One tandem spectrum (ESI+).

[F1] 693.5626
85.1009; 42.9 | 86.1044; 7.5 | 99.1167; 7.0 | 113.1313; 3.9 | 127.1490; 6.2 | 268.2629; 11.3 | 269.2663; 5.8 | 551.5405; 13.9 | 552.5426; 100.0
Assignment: Best ion formula, uncertain: C38H79NO7P+. What was isolated is the M+1 isotope of that ion. tR 948 s. Energy setting: 30.

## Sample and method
Source: Caenorhabditis elegans
MS platform: Thermo Orbitrap ID-X Tribrid
Time: day 1 adult
Genotype: wild type
Material: whole worms (day 1 adults)
Method: positive mode lipidomics, C18
Medium: NGM plates with OP50, 51 mM NaCl
Sample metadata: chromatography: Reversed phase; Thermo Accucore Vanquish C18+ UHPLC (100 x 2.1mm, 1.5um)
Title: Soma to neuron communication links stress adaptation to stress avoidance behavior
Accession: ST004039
